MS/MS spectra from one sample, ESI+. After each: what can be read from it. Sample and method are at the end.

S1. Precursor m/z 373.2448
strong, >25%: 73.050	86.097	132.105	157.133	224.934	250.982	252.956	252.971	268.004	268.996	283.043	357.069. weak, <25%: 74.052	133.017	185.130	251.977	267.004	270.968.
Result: Small ions: 86.097 C5H12N+. Possible markers: 86.097 (leucine or isoleucine immonium). No confident formula. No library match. tR 693 s.

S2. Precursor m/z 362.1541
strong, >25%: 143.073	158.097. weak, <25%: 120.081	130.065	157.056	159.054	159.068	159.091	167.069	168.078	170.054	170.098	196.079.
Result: Small ions: 159.091 C10H11N2+, 158.097 C11H12N+, 130.065 C9H8N+. No confident formula. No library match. tR 689 s.

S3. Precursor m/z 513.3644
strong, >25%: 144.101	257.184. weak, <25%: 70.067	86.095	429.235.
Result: Composition C26H49N4O6+; not identified further. Another ion of the same compound would help confirm this. tR 694 s.

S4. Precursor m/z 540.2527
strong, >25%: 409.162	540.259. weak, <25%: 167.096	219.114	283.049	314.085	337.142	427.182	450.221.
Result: Candidate ion formulas, none certain: C29H38N3O5S+ 0.10. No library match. tR 691 s.

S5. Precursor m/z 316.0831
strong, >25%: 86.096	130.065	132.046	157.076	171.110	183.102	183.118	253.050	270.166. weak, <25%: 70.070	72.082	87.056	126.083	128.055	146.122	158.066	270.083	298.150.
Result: Small ions: 157.076 C10H9N2+, 130.065 C9H8N+, 87.056 C3H7N2O+, 86.096 C5H12N+. Possible markers: 130.065 (indole methylene), 86.096 (leucine or isoleucine immonium). No confident formula. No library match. tR 695 s.

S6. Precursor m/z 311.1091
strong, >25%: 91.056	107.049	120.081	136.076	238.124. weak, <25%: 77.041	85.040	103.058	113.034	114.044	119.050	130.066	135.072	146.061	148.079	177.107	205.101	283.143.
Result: Small ions: 113.034 C4H5N2O2+, 107.049 C7H7O+, 85.040 C3H5N2O+. No confident formula. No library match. tR 691 s.

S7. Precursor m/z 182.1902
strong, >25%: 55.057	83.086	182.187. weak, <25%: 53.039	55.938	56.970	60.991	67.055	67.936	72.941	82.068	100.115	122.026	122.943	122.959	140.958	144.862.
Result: Small ions: 83.086 C6H11+, 67.055 C5H7+, 53.039 C4H5+. No confident formula. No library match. tR 695 s.

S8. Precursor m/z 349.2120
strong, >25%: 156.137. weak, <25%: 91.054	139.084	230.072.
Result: C19H29N2O4+; most likely C19H28N2O4 as [M+H]+. No structure assigned. tR 687 s.

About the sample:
Source given for the study: vinegar
Mass spectrometer: Agilent 5977B,  TripleTOF5600
Material: commercial vinegar
Study: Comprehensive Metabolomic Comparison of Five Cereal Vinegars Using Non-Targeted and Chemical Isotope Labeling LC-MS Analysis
Tags: GC-MS, LC-MS
